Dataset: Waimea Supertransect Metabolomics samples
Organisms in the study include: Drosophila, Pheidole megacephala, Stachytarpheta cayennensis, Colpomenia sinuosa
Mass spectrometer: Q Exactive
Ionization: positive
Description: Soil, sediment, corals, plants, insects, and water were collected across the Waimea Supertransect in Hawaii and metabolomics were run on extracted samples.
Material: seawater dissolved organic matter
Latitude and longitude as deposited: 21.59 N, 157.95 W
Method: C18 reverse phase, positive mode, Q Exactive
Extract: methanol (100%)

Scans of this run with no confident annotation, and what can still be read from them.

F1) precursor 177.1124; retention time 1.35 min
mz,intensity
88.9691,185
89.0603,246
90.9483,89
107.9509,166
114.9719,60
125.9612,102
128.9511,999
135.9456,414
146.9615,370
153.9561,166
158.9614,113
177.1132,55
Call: Ion formula C8H17O4+; adduct and structure open. Much of the strong signal is not assigned to this ion.

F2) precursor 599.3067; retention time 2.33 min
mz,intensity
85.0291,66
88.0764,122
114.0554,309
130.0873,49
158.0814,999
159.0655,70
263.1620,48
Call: By mass alone: 114.0554 C5H8NO2+, 88.0764 C4H10NO+, 85.0291 C4H5O2+. No formula scored well. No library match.

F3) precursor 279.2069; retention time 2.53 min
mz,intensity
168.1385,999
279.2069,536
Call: Tentatively Lycocernuine, CC1CC2CC3CCCC(=O)N3C3CCC(O)C(C1)N23 (C16H26N2O2, [M+H]+).
Structure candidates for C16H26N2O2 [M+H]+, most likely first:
- 0.65 Lycocernuine, CC1CC2CC3CCCC(=O)N3C3CCC(O)C(C1)N23
- 0.04 O=C1CCCC2CC3CC(CO)CC4CCCC(N12)N43 (in silico)
- 0.31 not listed
Peak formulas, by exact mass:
- m/z 168.1385 C10H18NO+
- m/z 279.2069 C16H27N2O2+ precursor

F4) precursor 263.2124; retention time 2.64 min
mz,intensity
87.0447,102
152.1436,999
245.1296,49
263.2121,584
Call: Best ion formula, uncertain: C16H27N2O+.
Peak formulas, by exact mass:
- m/z 152.1436 C10H18N+
- m/z 263.2121 C16H27N2O+ precursor

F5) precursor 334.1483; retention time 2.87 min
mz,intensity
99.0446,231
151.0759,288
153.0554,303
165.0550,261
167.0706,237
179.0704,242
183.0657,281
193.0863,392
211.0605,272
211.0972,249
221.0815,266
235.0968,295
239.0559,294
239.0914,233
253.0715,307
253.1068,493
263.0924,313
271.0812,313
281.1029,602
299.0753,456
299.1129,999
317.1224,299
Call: Best ion formula, uncertain: C14H24NO8+. Another ion of the same compound would help confirm this.
Peak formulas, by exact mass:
- m/z 99.0446 C5H7O2+
- m/z 151.0759 C9H11O2+
- m/z 153.0554 C8H9O3+
- m/z 165.0550 C9H9O3+
- m/z 167.0706 C9H11O3+
- m/z 179.0704 C10H11O3+
- m/z 183.0657 C9H11O4+
- m/z 193.0863 C11H13O3+
- m/z 211.0972 C11H15O4+
- m/z 221.0815 C12H13O4+
- m/z 235.0968 C13H15O4+ loss of CH9NO4
- m/z 239.0559 C11H11O6+ loss of C3H13NO2
- m/z 239.0914 C12H15O5+ loss of C2H9NO3
- m/z 253.0715 C12H13O6+ loss of C2H11NO2
- m/z 263.0924 C14H15O5+ loss of H9NO3
- m/z 271.0812 C12H15O7+ loss of C2H9NO
- m/z 281.1029 C14H17O6+ loss of 2 H2O + NH3
- m/z 299.1129 C14H19O7+ loss of H2O + NH3

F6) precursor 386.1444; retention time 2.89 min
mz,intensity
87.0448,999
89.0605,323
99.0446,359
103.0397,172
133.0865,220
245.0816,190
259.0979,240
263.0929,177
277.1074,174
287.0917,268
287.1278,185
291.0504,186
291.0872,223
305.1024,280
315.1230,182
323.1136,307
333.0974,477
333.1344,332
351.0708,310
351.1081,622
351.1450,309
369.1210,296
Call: C17H24NO9+; most likely C17H20O9 as [M+NH4]+. No structure assigned.
Peak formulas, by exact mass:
- m/z 87.0448 C4H7O2+
- m/z 89.0605 C4H9O2+
- m/z 99.0446 C5H7O2+
- m/z 103.0397 C4H7O3+
- m/z 133.0865 C6H13O3+
- m/z 245.0816 C14H13O4+
- m/z 259.0979 C15H15O4+
- m/z 263.0929 C14H15O5+
- m/z 277.1074 C15H17O5+
- m/z 287.0917 C16H15O5+ loss of CH9NO4
- m/z 291.0504 C14H11O7+ loss of C3H13NO2
- m/z 291.0872 C15H15O6+ loss of C2H9NO3
- m/z 305.1024 C16H17O6+ loss of CH7NO3
- m/z 323.1136 C16H19O7+ loss of CH5NO2
- m/z 333.0974 C17H17O7+ loss of 2 H2O + NH3
- m/z 351.1081 C17H19O8+ loss of H2O + NH3
- m/z 369.1210 C17H21O9+ loss of NH3

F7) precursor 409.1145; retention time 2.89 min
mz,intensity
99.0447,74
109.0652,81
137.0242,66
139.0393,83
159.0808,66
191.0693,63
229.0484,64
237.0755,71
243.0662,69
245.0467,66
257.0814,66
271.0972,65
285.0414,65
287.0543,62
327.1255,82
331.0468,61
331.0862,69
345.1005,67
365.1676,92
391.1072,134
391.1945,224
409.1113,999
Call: Mass differences fit CH2O2 + H2O to 345.1005. By mass alone: 109.0652 C7H9O+, 99.0447 C5H7O2+. No formula scored well. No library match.

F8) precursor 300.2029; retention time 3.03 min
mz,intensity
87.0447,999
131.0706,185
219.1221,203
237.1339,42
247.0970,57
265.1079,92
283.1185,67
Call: By mass alone: 87.0447 C4H7O2+. No formula scored well. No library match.

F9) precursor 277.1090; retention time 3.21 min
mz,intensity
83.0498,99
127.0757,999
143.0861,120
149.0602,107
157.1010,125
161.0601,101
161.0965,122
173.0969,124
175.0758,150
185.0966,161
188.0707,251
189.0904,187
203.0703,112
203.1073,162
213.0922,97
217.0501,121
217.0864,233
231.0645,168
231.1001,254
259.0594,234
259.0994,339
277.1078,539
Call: Mass differences fit H2O to 259.0994. By mass alone: 143.0861 C11H11+, 83.0498 C5H7O+. No formula scored well. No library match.

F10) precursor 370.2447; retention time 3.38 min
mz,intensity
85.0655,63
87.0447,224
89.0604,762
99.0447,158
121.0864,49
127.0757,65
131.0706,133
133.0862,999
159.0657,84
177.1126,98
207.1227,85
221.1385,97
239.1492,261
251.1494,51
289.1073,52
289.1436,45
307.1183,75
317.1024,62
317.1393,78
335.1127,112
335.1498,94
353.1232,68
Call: C16H36NO8+; most likely C16H32O8 as [M+NH4]+. No structure assigned.
Peak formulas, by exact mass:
- m/z 85.0655 C5H9O+
- m/z 87.0447 C4H7O2+
- m/z 89.0604 C4H9O2+
- m/z 99.0447 C5H7O2+
- m/z 121.0864 C5H13O3+
- m/z 127.0757 C7H11O2+
- m/z 131.0706 C6H11O3+
- m/z 133.0862 C6H13O3+
- m/z 159.0657 C7H11O4+
- m/z 177.1126 C8H17O4+
- m/z 207.1227 C9H19O5+
- m/z 221.1385 C10H21O5+
- m/z 239.1492 C10H23O6+
- m/z 251.1494 C11H23O6+

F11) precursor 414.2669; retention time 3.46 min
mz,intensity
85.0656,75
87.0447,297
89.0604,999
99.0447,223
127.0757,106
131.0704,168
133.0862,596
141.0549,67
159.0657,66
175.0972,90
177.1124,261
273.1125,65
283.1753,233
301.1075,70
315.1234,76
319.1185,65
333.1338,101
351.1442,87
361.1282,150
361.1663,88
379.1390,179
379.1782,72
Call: By mass alone: 99.0447 C5H7O2+, 89.0604 C4H9O2+, 87.0447 C4H7O2+, 85.0656 C5H9O+. Often a marker: 89.0604 (polyethylene glycol unit); isomers are possible. No formula scored well. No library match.

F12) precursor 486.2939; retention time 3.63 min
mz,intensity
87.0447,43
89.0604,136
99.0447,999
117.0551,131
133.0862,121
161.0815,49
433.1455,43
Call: Tentatively C=CC(=O)OCCOCCOCCOCCOCCOCCOCCOCCOCCO (C21H40O11, [M+NH4]+).
Structure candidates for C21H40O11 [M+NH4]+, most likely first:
- 0.61 C=CC(=O)OCCOCCOCCOCCOCCOCCOCCOCCOCCO
- 0.06 COC=C(C)C(=O)OCCOCCOCCOCCOCCOCCOCCOCCO
- 0.33 not listed
Peak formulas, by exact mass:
- m/z 87.0447 C4H7O2+
- m/z 89.0604 C4H9O2+
- m/z 99.0447 C5H7O2+
- m/z 117.0551 C5H9O3+
- m/z 133.0862 C6H13O3+
- m/z 161.0815 C7H13O4+

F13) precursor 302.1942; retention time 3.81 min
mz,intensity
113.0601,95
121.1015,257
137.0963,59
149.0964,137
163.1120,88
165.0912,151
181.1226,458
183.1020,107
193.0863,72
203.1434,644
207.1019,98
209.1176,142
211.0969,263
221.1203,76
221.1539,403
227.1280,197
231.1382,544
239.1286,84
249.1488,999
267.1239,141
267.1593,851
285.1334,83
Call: Mass differences fit H2O + NH3 to 267.1593. By mass alone: 121.1015 C9H13+. No formula scored well. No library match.

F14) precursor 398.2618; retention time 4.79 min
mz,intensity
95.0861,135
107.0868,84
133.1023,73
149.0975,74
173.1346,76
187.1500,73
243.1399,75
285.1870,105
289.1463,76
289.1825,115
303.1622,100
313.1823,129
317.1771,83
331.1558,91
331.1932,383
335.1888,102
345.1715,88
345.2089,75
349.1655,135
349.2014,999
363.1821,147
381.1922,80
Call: By mass alone: 149.0975 C10H13O+, 133.1023 C10H13+, 107.0868 C8H11+, 95.0861 C7H11+. No formula scored well. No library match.

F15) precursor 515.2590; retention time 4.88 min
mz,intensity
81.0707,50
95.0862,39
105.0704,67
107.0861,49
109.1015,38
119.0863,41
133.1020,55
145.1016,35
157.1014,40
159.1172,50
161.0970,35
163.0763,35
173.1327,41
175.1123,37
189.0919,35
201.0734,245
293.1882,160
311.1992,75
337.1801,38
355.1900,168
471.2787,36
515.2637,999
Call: By mass alone: 173.1327 C13H17+, 159.1172 C12H15+, 157.1014 C12H13+, 145.1016 C11H13+, 133.1020 C10H13+, 119.0863 C9H11+, 109.1015 C8H13+, 107.0861 C8H11+, 105.0704 C8H9+, 95.0862 C7H11+, 81.0707 C6H9+. No formula scored well. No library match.

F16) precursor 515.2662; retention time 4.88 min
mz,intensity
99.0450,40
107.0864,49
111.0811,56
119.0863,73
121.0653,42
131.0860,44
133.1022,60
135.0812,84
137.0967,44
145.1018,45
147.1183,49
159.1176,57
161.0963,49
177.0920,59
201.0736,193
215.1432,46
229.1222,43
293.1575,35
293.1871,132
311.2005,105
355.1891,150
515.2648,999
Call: By mass alone: 159.1176 C12H15+, 145.1018 C11H13+, 137.0967 C9H13O+, 135.0812 C9H11O+, 133.1022 C10H13+, 131.0860 C10H11+, 121.0653 C8H9O+, 119.0863 C9H11+, 111.0811 C7H11O+, 107.0864 C8H11+, 99.0450 C5H7O2+. No formula scored well. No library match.

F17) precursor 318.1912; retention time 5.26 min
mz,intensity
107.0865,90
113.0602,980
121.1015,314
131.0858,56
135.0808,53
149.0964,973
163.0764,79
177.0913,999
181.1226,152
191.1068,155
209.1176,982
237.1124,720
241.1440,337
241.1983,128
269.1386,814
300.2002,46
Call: C15H28NO6+; most likely C15H24O6 as [M+NH4]+. No structure assigned.
Peak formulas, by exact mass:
- m/z 107.0865 C8H11+
- m/z 113.0602 C6H9O2+
- m/z 121.1015 C9H13+
- m/z 131.0858 C10H11+
- m/z 135.0808 C9H11O+
- m/z 149.0964 C10H13O+
- m/z 163.0764 C10H11O2+
- m/z 181.1226 C11H17O2+
- m/z 191.1068 C12H15O2+
- m/z 209.1176 C12H17O3+
- m/z 237.1124 C13H17O4+ loss of C2H11NO2
- m/z 241.1440 C13H21O4+ loss of C2H7NO2
- m/z 269.1386 C14H21O5+ loss of CH7NO
